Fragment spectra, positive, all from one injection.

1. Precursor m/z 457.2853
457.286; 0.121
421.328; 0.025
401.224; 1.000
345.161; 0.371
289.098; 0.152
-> Likely formula C28H41O3P ([M+H]+, ion C28H42O3P+). Eluted at 420 s.
Candidates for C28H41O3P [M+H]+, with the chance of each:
- CC(C)(C)c1cc(C(C)(C)C)c2op(O)oc3c(C(C)(C)C)cc(C(C)(C)C)cc3c2c1 (27%)
- other (73%)
Fragment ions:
- 289.098 C16H18O3P+
- 345.161 C20H26O3P+
- 401.224 C24H34O3P+
- 457.286 precursor

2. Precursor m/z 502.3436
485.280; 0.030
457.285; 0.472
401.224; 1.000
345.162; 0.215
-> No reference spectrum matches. Tentative formulas, best first: C30H49NO3P+ 0.18. Losses from the precursor: C2H7N to 457.285. Eluted at 420 s.

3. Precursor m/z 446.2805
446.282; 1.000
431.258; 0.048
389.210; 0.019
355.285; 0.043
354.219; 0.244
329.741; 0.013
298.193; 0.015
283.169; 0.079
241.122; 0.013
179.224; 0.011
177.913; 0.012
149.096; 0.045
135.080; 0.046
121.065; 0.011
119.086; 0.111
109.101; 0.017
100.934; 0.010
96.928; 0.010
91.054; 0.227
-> Best ion formula, uncertain: C27H41ClNO2+. Eluted at 421 s.
Candidates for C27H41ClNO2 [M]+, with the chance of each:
- Strepthonium A, CC(C)(C)CC(C)(C)c1ccc(OCCOCC[N+](C)(C)Cc2ccccc2)c(Cl)c1 (13%)
- other (87%)
Fragment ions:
- 91.054 C7H7+
- 109.101 C8H13+
- 119.086 C9H11+
- 121.065 C8H9O+
- 135.080 C9H11O+
- 149.096 C10H13O+
- 241.122 C16H17O2+
- 283.169 C19H23O2+
- 298.193 C17H29ClNO+
- 354.219 C20H33ClNO2+
- 431.258 C26H38ClNO2+•
- 446.282 precursor

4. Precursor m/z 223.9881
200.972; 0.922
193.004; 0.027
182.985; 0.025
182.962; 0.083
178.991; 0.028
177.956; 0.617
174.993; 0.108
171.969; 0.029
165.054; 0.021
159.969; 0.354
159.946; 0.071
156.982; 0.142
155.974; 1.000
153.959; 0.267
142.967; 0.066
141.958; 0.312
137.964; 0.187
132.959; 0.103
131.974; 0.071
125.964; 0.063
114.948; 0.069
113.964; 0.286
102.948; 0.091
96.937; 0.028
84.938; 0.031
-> Reads as inorganic or metal-containing ion. Eluted at 422 s.

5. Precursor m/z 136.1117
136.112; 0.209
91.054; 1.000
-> The ion is C9H14N+. This scan alone may not settle the call. Eluted at 426 s.
Fragment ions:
- 91.054 C7H7+
- 136.112 precursor

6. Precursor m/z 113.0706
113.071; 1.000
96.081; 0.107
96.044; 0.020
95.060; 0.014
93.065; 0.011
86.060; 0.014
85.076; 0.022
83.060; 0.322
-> Likely formula C5H8N2O ([M+H]+, ion C5H9N2O+). Eluted at 428 s.
Fragment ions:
- 83.060 C4H7N2+
- 85.076 C4H9N2+
- 86.060 C4H8NO+
- 95.060 C5H7N2+
- 96.044 C5H6NO+
- 113.071 precursor

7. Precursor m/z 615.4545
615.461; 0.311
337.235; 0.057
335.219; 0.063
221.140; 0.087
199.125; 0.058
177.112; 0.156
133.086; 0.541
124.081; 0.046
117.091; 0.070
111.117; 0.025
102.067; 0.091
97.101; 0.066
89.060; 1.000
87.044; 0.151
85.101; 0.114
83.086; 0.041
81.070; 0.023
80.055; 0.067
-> Best ion formula, uncertain: C36H64NaO6+. This scan alone may not settle the call. Eluted at 430 s.
Fragment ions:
- 83.086 C6H11+
- 85.101 C6H13+
- 87.044 C4H7O2+
- 97.101 C7H13+
- 117.091 C6H13O2+
- 335.219 C18H32NaO4+
- 337.235 C18H34NaO4+
- 615.461 precursor

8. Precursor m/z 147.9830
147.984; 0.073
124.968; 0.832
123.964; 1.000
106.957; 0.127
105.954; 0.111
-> Reads as inorganic or metal-containing ion. Eluted at 432 s.

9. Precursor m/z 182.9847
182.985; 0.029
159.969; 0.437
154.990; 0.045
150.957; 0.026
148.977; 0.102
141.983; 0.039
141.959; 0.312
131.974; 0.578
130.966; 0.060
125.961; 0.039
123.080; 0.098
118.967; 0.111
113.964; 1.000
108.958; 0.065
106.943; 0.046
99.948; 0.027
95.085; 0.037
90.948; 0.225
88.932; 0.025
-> Reads as inorganic or metal-containing ion. Eluted at 436 s.

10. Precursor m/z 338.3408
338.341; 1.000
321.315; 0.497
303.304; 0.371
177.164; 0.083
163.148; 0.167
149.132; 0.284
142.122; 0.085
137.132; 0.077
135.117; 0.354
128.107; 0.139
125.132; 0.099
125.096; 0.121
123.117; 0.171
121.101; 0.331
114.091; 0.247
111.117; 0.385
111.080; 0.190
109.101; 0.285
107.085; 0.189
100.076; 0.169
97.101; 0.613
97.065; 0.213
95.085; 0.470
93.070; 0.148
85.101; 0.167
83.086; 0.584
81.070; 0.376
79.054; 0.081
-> Likely formula C22H43NO ([M+H]+, ion C22H44NO+). Likely class: Fatty Acyls. Eluted at 438 s.
Fragment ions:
- 79.054 C6H7+
- 81.070 C6H9+
- 83.086 C6H11+
- 85.101 C6H13+
- 93.070 C7H9+
- 95.085 C7H11+
- 97.065 C6H9O+
- 97.101 C7H13+
- 100.076 C5H10NO+
- 107.085 C8H11+
- 109.101 C8H13+
- 111.080 C7H11O+
- 111.117 C8H15+
- 114.091 C6H12NO+
- 121.101 C9H13+
- 123.117 C9H15+
- 125.096 C8H13O+
- 125.132 C9H17+
- 128.107 C7H14NO+
- 135.117 C10H15+
- 137.132 C10H17+
- 142.122 C8H16NO+
- 149.132 C11H17+
- 163.148 C12H19+
- 177.164 C13H21+
- 303.304 C22H39+
- 321.315 C22H41O+
- 338.341 precursor

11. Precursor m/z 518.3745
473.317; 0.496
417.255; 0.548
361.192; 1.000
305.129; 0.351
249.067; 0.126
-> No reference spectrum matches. Tentative formulas, best first: C31H53NO3P+ 0.24. Losses from the precursor: C2H7N to 473.317. Eluted at 440 s.

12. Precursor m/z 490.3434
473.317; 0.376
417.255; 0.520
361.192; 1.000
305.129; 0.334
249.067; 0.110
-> Best ion formula, uncertain: C29H49NO3P+. Likely class: Benzene and substituted derivatives. Eluted at 440 s.
Candidates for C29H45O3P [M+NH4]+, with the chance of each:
- bis(2,4-ditert-butylphenyl) methyl phosphite, COP(Oc1ccc(C(C)(C)C)cc1C(C)(C)C)Oc1ccc(C(C)(C)C)cc1C(C)(C)C (30%)
- CC(C)(C)c1ccc(OP(C)(=O)Oc2ccc(C(C)(C)C)cc2C(C)(C)C)c(C(C)(C)C)c1 (11%)
- other (59%)
Fragment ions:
- 249.067 C13H14O3P+
- 305.129 C17H22O3P+
- 361.192 C21H30O3P+
- 417.255 C25H38O3P+
- 473.317 C29H46O3P+

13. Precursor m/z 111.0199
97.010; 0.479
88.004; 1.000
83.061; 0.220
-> Best ion formula, uncertain: C2H8O3P+. This scan alone may not settle the call. Eluted at 442 s.

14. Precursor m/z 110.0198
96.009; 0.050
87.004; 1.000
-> Probably not a sample metabolite as such: magnesium adduct ion, MgC2H4N3O+. This scan alone may not settle the call. Eluted at 443 s.

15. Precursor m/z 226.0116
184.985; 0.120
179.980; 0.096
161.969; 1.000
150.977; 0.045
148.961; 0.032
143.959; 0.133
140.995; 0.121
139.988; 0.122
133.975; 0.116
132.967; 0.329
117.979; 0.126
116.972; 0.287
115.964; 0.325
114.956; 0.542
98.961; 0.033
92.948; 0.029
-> Reads as inorganic or metal-containing ion. Eluted at 461 s.

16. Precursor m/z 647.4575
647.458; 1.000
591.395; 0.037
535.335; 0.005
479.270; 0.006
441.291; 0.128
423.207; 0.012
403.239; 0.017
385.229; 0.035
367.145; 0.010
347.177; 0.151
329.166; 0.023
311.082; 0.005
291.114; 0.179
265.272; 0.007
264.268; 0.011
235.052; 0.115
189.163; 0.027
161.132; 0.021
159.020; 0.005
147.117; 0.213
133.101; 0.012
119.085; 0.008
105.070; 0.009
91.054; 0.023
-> [M+H]+ of C42H63O3P; best candidate, uncertain: Irgafos 168, CC(C)(C)c1ccc(OP(Oc2ccc(C(C)(C)C)cc2C(C)(C)C)Oc2ccc(C(C)(C)C)cc2C(C)(C)C)c(C(C)(C)C)c1. Likely class: Benzene and substituted derivatives. Eluted at 464 s.
Candidates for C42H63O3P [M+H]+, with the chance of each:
- Irgafos 168, CC(C)(C)c1ccc(OP(Oc2ccc(C(C)(C)C)cc2C(C)(C)C)Oc2ccc(C(C)(C)C)cc2C(C)(C)C)c(C(C)(C)C)c1 (62%)
- tris(3,5-ditert-butylphenyl) phosphite, CC(C)(C)c1cc(OP(Oc2cc(C(C)(C)C)cc(C(C)(C)C)c2)Oc2cc(C(C)(C)C)cc(C(C)(C)C)c2)cc(C(C)(C)C)c1 (4%)
- other (34%)
Fragment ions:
- 91.054 C7H7+
- 105.070 C8H9+
- 133.101 C10H13+
- 147.117 C11H15+
- 161.132 C12H17+
- 189.163 C14H21+
- 235.052 C12H12O3P+
- 291.114 C16H20O3P+
- 347.177 C20H28O3P+
- 367.145 C22H24O3P+
- 403.239 C24H36O3P+
- 423.207 C26H32O3P+
- 591.395 C38H56O3P+
- 647.458 precursor

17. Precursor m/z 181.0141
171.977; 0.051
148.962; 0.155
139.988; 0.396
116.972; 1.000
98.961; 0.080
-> Reads as inorganic or metal-containing ion. Eluted at 470 s.

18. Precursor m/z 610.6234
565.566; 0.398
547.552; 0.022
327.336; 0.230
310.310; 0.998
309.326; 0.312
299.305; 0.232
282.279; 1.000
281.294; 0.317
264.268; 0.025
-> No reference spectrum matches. Tentative formulas, best first: C38H80N3O2+ 0.83. If right, neutral C38H79N3O2, [M+H]+. Assuming C38H80N3O2+: fragment formulas: 565.566 C36H73N2O2+, 327.336 C20H43N2O+, 310.310 C20H40NO+, 309.326 C20H41N2+, 299.305 C18H39N2O+, 282.279 C18H36NO+, 281.294 C18H37N2+. Losses from the precursor: C2H7N to 565.566. Eluted at 473 s.

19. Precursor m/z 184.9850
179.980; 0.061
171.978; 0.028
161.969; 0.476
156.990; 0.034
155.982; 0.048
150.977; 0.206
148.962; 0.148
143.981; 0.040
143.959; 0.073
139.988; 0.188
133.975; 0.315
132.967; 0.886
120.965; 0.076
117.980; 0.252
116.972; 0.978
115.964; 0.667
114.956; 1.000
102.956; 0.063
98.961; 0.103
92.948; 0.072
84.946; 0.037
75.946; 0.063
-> Reads as inorganic or metal-containing ion. Eluted at 474 s.

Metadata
Species: Homo sapiens
Instrument: Q Exactive
Study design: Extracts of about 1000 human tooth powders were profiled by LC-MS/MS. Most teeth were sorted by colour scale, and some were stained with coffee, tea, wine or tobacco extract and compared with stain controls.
Material: tooth powder
Method: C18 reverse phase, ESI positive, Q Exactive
Clinical group: no disease reported
Extract: methanol-water (1:1)
Study: phase2 1000 teeth
Repository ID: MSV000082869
